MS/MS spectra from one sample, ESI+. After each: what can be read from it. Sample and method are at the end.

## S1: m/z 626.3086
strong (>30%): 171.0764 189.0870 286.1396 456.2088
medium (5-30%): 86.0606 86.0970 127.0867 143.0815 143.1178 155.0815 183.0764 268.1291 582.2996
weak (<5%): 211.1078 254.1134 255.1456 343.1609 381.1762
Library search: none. No formula scored well. By mass alone: 171.0764 C7H11N2O3+, 143.0815 C6H11N2O2+, 86.0970 C5H12N+, 86.0606 C4H8NO+. Elutes at 1.3 min.

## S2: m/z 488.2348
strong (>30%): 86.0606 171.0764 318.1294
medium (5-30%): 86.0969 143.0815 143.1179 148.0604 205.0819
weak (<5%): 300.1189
Tentatively CC(C)CC(NC(=O)CN)C(=O)N1CC(O)CC1C(=O)NCC(=O)NC(CCC(=O)O)C(=O)O or a related isomer (C20H33N5O9, [M+H]+). Likely class: Carboxylic acids and derivatives. Elutes at 1.2 min.
Possible structures for C20H33N5O9 [M+H]+ (probability): CC(C)CC(NC(=O)CN)C(=O)N1CC(O)CC1C(=O)NCC(=O)NC(CCC(=O)O)C(=O)O, p=0.41; CCC(C)C(NC(=O)CN)C(=O)N1CC(O)CC1C(=O)NCC(=O)NC(CCC(=O)O)C(=O)O (in silico), p=0.04; not listed, p=0.55
Annotated peaks: 86.0606 C4H8NO+; 86.0969 C5H12N+; 143.0815 C6H11N2O2+; 143.1179 C7H15N2O+; 148.0604 C5H10NO4+; 171.0764 C7H11N2O3+; 205.0819 C7H13N2O5+; 318.1294 C12H20N3O7+

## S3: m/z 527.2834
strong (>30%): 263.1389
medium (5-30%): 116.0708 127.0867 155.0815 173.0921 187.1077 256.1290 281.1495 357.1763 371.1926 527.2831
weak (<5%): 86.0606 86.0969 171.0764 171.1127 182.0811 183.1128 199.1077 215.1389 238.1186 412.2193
Ion C23H39N6O8+, likely [M+H]+ of C23H38N6O8; structure open. A better scan would help confirm this. Elutes at 1.2 min.
Possible structures for C23H38N6O8 [M+H]+ (probability): CC(C)CC(NC(=O)CN)C(=O)NC(C)C(=O)NCC(=O)N1CCCC1C(=O)N1C(O)CCC1C(=O)O, p=0.07; CC(C)CC(NC(=O)CN)C(=O)NC(C)C(=O)NCC(=O)N1CCCC1C(=O)N1CC(O)CC1C(=O)O (in silico), p=0.04; not listed, p=0.89
Annotated peaks: 116.0708 C5H10NO2+; 127.0867 C6H11N2O+; 155.0815 C7H11N2O2+; 171.1127 C8H15N2O2+; 173.0921 C7H13N2O3+; 182.0811 C9H12NO3+; 187.1077 C8H15N2O3+; 238.1186 C11H16N3O3+; 256.1290 C11H18N3O4+; 263.1389 C14H19N2O3+; 357.1763 C15H25N4O6+; 371.1926 C16H27N4O6+; 527.2831 C23H39N6O8+ precursor

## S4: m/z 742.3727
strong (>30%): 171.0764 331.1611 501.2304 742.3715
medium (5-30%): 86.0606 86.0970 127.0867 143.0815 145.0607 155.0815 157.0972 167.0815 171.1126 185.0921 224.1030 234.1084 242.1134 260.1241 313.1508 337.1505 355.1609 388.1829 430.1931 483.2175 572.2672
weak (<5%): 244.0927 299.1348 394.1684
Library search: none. No formula scored well. By mass alone: 171.0764 C7H11N2O3+, 145.0607 C5H9N2O3+, 143.0815 C6H11N2O2+, 86.0970 C5H12N+, 86.0606 C4H8NO+. Elutes at 1.3 min.

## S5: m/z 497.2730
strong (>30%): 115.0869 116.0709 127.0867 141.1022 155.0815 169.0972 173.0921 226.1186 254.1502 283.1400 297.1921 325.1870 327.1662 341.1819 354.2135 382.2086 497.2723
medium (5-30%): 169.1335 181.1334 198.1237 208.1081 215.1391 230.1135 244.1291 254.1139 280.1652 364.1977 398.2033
Ion C22H37N6O7+, likely [M+H]+ of C22H36N6O7; structure open. Elutes at 1.3 min.
Possible structures for C22H36N6O7 [M+H]+ (probability): CC(NC(=O)C1CCCN1C(=O)CNC(=O)C(N)C(C)C)C(=O)NCC(=O)N1CCCC1C(=O)O (in silico), p=0.10; not listed, p=0.90
Annotated peaks: 115.0869 C5H11N2O+; 116.0709 C5H10NO2+; 127.0867 C6H11N2O+; 141.1022 C7H13N2O+; 155.0815 C7H11N2O2+; 169.0972 C8H13N2O2+; 169.1335 C9H17N2O+; 173.0921 C7H13N2O3+; 181.1334 C10H17N2O+; 198.1237 C9H16N3O2+; 208.1081 C10H14N3O2+; 215.1391 C10H19N2O3+; 226.1186 C10H16N3O3+; 230.1135 C9H16N3O4+; 244.1291 C10H18N3O4+; 254.1139 C11H16N3O4+; 254.1502 C12H20N3O3+; 280.1652 C14H22N3O3+; 283.1400 C12H19N4O4+; 325.1870 C15H25N4O4+; 327.1662 C14H23N4O5+; 341.1819 C15H25N4O5+; 354.2135 C16H28N5O4+; 364.1977 C17H26N5O4+; 382.2086 C17H28N5O5+; 398.2033 C17H28N5O6+ (loss of C5H9NO); 497.2723 C22H37N6O7+ precursor

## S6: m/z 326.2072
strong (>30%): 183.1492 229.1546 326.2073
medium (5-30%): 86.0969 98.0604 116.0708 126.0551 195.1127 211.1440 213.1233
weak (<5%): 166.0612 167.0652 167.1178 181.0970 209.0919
Tentatively Pro-Pro-Ile, CCC(C)C(NC(=O)C1CCCN1C(=O)C1CCCN1)C(=O)O or a related isomer (C16H27N3O4, [M+H]+). Elutes at 1.2 min.
Possible structures for C16H27N3O4 [M+H]+ (probability): Pro-Ile-Pro, CCC(C)C(NC(=O)C1CCCN1)C(=O)N1CCCC1C(=O)O, p=0.20; Pro-Pro-Ile, CCC(C)C(NC(=O)C1CCCN1C(=O)C1CCCN1)C(=O)O, p=0.11; Pro-Leu-Pro, CC(C)CC(NC(=O)C1CCCN1)C(=O)N1CCCC1C(=O)O, p=0.08; Pro-Pro-Leu, CC(C)CC(NC(=O)C1CCCN1C(=O)C1CCCN1)C(=O)O, p=0.05; not listed, p=0.56
Annotated peaks: 86.0969 C5H12N+; 98.0604 C5H8NO+; 116.0708 C5H10NO2+; 126.0551 C6H8NO2+; 183.1492 C10H19N2O+; 195.1127 C10H15N2O2+; 209.0919 C10H13N2O3+; 211.1440 C11H19N2O2+; 213.1233 C10H17N2O3+; 229.1546 C11H21N2O3+ (loss of C5H7NO); 326.2073 C16H28N3O4+ precursor

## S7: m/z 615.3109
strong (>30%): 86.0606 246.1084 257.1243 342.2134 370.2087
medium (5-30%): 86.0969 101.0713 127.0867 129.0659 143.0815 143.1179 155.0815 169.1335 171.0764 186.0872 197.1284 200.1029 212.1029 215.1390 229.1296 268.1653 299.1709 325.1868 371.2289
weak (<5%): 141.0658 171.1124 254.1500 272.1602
Ion formula probably C25H43N8O10+. Elutes at 1.2 min.
Annotated peaks: 86.0606 C4H8NO+; 86.0969 C5H12N+; 101.0713 C4H9N2O+; 127.0867 C6H11N2O+; 129.0659 C5H9N2O2+; 141.0658 C6H9N2O2+; 143.0815 C6H11N2O2+; 143.1179 C7H15N2O+; 155.0815 C7H11N2O2+; 169.1335 C9H17N2O+; 171.0764 C7H11N2O3+; 186.0872 C7H12N3O3+; 197.1284 C10H17N2O2+; 200.1029 C8H14N3O3+; 212.1029 C9H14N3O3+; 215.1390 C10H19N2O3+; 229.1296 C9H17N4O3+; 246.1084 C9H16N3O5+; 254.1500 C12H20N3O3+; 268.1653 C13H22N3O3+; 272.1602 C12H22N3O4+

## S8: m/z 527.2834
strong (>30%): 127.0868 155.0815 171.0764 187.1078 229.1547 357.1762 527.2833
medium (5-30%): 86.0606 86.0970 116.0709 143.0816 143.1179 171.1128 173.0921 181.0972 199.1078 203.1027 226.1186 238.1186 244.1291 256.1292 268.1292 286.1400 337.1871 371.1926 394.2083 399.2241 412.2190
Ion C23H39N6O8+, likely [M+H]+ of C23H38N6O8; structure open. A better scan would help confirm this. Elutes at 1.3 min.
Possible structures for C23H38N6O8 [M+H]+ (probability): CC(C)CC(NC(=O)CN)C(=O)NC(C)C(=O)NCC(=O)N1CCCC1C(=O)N1C(O)CCC1C(=O)O, p=0.08; CC(C)CC(NC(=O)CN)C(=O)NC(C)C(=O)NCC(=O)N1CCCC1C(=O)N1CC(O)CC1C(=O)O (in silico), p=0.04; not listed, p=0.88
Annotated peaks: 86.0606 C4H8NO+; 86.0970 C5H12N+; 116.0709 C5H10NO2+; 127.0868 C6H11N2O+; 143.0816 C6H11N2O2+; 143.1179 C7H15N2O+; 155.0815 C7H11N2O2+; 171.0764 C7H11N2O3+; 171.1128 C8H15N2O2+; 173.0921 C7H13N2O3+; 181.0972 C9H13N2O2+; 187.1078 C8H15N2O3+; 199.1078 C9H15N2O3+; 203.1027 C8H15N2O4+; 226.1186 C10H16N3O3+; 229.1547 C11H21N2O3+; 238.1186 C11H16N3O3+; 244.1291 C10H18N3O4+; 256.1292 C11H18N3O4+; 268.1292 C12H18N3O4+; 286.1400 C12H20N3O5+; 357.1762 C15H25N4O6+; 371.1926 C16H27N4O6+; 394.2083 C18H28N5O5+; 399.2241 C18H31N4O6+; 412.2190 C18H30N5O6+; 527.2833 C23H39N6O8+ precursor

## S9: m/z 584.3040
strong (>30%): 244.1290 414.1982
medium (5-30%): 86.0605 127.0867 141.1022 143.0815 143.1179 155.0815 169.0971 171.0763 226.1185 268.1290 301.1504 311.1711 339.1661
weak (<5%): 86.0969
Ion formula probably C25H42N7O9+. Elutes at 1.4 min.
Annotated peaks: 86.0605 C4H8NO+; 127.0867 C6H11N2O+; 141.1022 C7H13N2O+; 143.0815 C6H11N2O2+; 143.1179 C7H15N2O+; 155.0815 C7H11N2O2+; 169.0971 C8H13N2O2+; 171.0763 C7H11N2O3+; 226.1185 C10H16N3O3+; 244.1290 C10H18N3O4+; 268.1290 C12H18N3O4+; 414.1982 C17H28N5O7+

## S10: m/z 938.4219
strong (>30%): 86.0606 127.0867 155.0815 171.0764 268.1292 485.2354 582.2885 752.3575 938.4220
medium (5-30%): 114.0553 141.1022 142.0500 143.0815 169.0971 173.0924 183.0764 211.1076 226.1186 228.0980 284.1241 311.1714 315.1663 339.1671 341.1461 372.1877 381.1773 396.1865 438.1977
Ion formula probably C39H60N11O16+. Elutes at 1.3 min.
Annotated peaks: 86.0606 C4H8NO+; 114.0553 C5H8NO2+; 127.0867 C6H11N2O+; 141.1022 C7H13N2O+; 142.0500 C6H8NO3+; 143.0815 C6H11N2O2+; 155.0815 C7H11N2O2+; 169.0971 C8H13N2O2+; 171.0764 C7H11N2O3+; 173.0924 C7H13N2O3+; 183.0764 C8H11N2O3+; 211.1076 C10H15N2O3+; 226.1186 C10H16N3O3+; 938.4220 C39H60N11O16+ precursor

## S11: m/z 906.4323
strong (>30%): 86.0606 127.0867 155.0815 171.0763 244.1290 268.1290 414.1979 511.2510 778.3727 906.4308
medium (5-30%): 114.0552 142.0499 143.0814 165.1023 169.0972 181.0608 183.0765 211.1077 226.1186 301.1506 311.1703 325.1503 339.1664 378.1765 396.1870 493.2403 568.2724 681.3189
Ion formula probably C39H60N11O14+. Elutes at 1.2 min.
Annotated peaks: 86.0606 C4H8NO+; 114.0552 C5H8NO2+; 127.0867 C6H11N2O+; 142.0499 C6H8NO3+; 143.0814 C6H11N2O2+; 155.0815 C7H11N2O2+; 165.1023 C9H13N2O+; 169.0972 C8H13N2O2+; 171.0763 C7H11N2O3+; 181.0608 C8H9N2O3+; 183.0765 C8H11N2O3+; 211.1077 C10H15N2O3+; 226.1186 C10H16N3O3+; 244.1290 C10H18N3O4+; 268.1290 C12H18N3O4+; 906.4308 C39H60N11O14+ precursor

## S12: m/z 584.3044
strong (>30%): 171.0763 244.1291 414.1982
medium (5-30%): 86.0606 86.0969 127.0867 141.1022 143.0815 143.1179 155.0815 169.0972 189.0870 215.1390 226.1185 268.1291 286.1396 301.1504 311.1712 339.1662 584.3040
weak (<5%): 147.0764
Ion formula probably C25H42N7O9+. Elutes at 1.3 min.
Annotated peaks: 86.0606 C4H8NO+; 86.0969 C5H12N+; 127.0867 C6H11N2O+; 141.1022 C7H13N2O+; 143.0815 C6H11N2O2+; 143.1179 C7H15N2O+; 155.0815 C7H11N2O2+; 169.0972 C8H13N2O2+; 171.0763 C7H11N2O3+; 189.0870 C7H13N2O4+; 215.1390 C10H19N2O3+; 226.1185 C10H16N3O3+; 244.1291 C10H18N3O4+; 414.1982 C17H28N5O7+; 584.3040 C25H42N7O9+ precursor

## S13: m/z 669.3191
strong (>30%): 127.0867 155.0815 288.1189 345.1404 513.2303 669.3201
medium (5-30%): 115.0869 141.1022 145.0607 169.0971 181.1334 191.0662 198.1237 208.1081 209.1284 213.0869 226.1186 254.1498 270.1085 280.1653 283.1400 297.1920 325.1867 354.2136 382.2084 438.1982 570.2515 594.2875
Ion formula probably C28H45N8O11+. Elutes at 1.2 min.
Annotated peaks: 115.0869 C5H11N2O+; 127.0867 C6H11N2O+; 141.1022 C7H13N2O+; 145.0607 C5H9N2O3+; 155.0815 C7H11N2O2+; 169.0971 C8H13N2O2+; 181.1334 C10H17N2O+; 191.0662 C6H11N2O5+; 198.1237 C9H16N3O2+; 208.1081 C10H14N3O2+; 209.1284 C11H17N2O2+; 213.0869 C9H13N2O4+; 226.1186 C10H16N3O3+; 254.1498 C12H20N3O3+; 280.1653 C14H22N3O3+; 570.2515 C23H36N7O10+ (loss of C5H9NO); 594.2875 C26H40N7O9+ (loss of C2H5NO2); 669.3201 C28H45N8O11+ precursor

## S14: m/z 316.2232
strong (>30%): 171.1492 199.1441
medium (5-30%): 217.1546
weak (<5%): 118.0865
Tentatively CC(C)C(N)C(=O)NC(C(=O)NC(C(=O)O)C(C)C)C(C)C or a related isomer (C15H29N3O4, [M+H]+). Elutes at 1.3 min.
Possible structures for C15H29N3O4 [M+H]+ (probability): CC(C)C(N)C(=O)NC(C(=O)NC(C(=O)O)C(C)C)C(C)C, p=0.44; not listed, p=0.56
Annotated peaks: 171.1492 C9H19N2O+; 199.1441 C10H19N2O2+; 217.1546 C10H21N2O3+ (loss of C5H9NO)

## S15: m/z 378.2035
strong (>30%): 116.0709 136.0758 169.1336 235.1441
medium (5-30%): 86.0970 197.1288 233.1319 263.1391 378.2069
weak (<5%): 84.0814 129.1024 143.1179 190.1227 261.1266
Tentatively Tyr-Val-Pro, CC(C)C(NC(=O)C(N)Cc1ccc(O)cc1)C(=O)N1CCCC1C(=O)O or a related isomer (C19H27N3O5, [M+H]+). Elutes at 1.3 min.
Possible structures for C19H27N3O5 [M+H]+ (probability): Val-Tyr-Pro, CC(C)C(N)C(=O)NC(Cc1ccc(O)cc1)C(=O)N1CCCC1C(=O)O, p=0.27; Tyr-Val-Pro, CC(C)C(NC(=O)C(N)Cc1ccc(O)cc1)C(=O)N1CCCC1C(=O)O, p=0.20; not listed, p=0.53
Annotated peaks: 86.0970 C5H12N+; 116.0709 C5H10NO2+; 136.0758 C8H10NO+; 169.1336 C9H17N2O+; 197.1288 C10H17N2O2+; 233.1319 C18H17+; 235.1441 C13H19N2O2+; 263.1391 C14H19N2O3+; 378.2069 C19H28N3O5+ precursor

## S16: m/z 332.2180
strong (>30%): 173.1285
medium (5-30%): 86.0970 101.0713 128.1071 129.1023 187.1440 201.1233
Ion C15H30N3O5+, likely [M+H]+ of C15H29N3O5; structure open. Elutes at 1.4 min.
Possible structures for C15H29N3O5 [M+H]+ (probability): Thr-Val-Leu, CC(C)CC(NC(=O)C(NC(=O)C(N)C(C)O)C(C)C)C(=O)O, p=0.21; Thr-Val-Ile, CCC(C)C(NC(=O)C(NC(=O)C(N)C(C)O)C(C)C)C(=O)O, p=0.09; not listed, p=0.70
Annotated peaks: 86.0970 C5H12N+; 101.0713 C4H9N2O+; 128.1071 C7H14NO+; 129.1023 C6H13N2O+; 173.1285 C8H17N2O2+; 187.1440 C9H19N2O2+; 201.1233 C9H17N2O3+

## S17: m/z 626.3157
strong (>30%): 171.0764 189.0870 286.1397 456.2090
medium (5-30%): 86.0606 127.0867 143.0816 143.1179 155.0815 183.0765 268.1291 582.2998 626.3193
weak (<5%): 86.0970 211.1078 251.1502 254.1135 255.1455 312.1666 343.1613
Ion C27H44N7O10+, likely [M+H]+ of C27H43N7O10; structure open. Elutes at 1.3 min.
Annotated peaks: 86.0606 C4H8NO+; 86.0970 C5H12N+; 127.0867 C6H11N2O+; 143.0816 C6H11N2O2+; 143.1179 C7H15N2O+; 155.0815 C7H11N2O2+; 171.0764 C7H11N2O3+; 183.0765 C8H11N2O3+; 189.0870 C7H13N2O4+; 211.1078 C10H15N2O3+; 456.2090 C19H30N5O8+; 582.2998 C26H42N6O9+•; 626.3193 C27H44N7O10+ precursor

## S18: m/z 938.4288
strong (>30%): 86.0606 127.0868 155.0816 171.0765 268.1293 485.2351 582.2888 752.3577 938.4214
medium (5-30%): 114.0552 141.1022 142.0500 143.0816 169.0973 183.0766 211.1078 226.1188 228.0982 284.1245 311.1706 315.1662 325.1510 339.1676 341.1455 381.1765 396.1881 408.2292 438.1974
Ion formula probably C39H60N11O16+. Elutes at 1.3 min.
Annotated peaks: 86.0606 C4H8NO+; 114.0552 C5H8NO2+; 127.0868 C6H11N2O+; 141.1022 C7H13N2O+; 142.0500 C6H8NO3+; 143.0816 C6H11N2O2+; 155.0816 C7H11N2O2+; 169.0973 C8H13N2O2+; 171.0765 C7H11N2O3+; 183.0766 C8H11N2O3+; 211.1078 C10H15N2O3+; 226.1188 C10H16N3O3+; 938.4214 C39H60N11O16+ precursor

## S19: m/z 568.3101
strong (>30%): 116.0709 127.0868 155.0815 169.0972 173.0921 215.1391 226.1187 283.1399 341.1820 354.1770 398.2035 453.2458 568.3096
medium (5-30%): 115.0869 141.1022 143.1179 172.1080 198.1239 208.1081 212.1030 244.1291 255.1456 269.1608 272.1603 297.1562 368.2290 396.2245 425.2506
Ion C25H42N7O8+, likely [M+H]+ of C25H41N7O8; structure open. Elutes at 1.4 min.
Annotated peaks: 115.0869 C5H11N2O+; 116.0709 C5H10NO2+; 127.0868 C6H11N2O+; 141.1022 C7H13N2O+; 143.1179 C7H15N2O+; 155.0815 C7H11N2O2+; 169.0972 C8H13N2O2+; 172.1080 C7H14N3O2+; 173.0921 C7H13N2O3+; 198.1239 C9H16N3O2+; 208.1081 C10H14N3O2+; 212.1030 C9H14N3O3+; 215.1391 C10H19N2O3+; 226.1187 C10H16N3O3+; 244.1291 C10H18N3O4+; 272.1603 C12H22N3O4+; 341.1820 C15H25N4O5+; 354.1770 C15H24N5O5+; 396.2245 C18H30N5O5+; 398.2035 C17H28N5O6+; 425.2506 C19H33N6O5+; 453.2458 C20H33N6O6+; 568.3096 C25H42N7O8+ precursor

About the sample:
Instrument: Q Exactive
This injection: extract: PPL SPE, acidified to pH 2; run type: medium control; medium: iron-free medium
Title: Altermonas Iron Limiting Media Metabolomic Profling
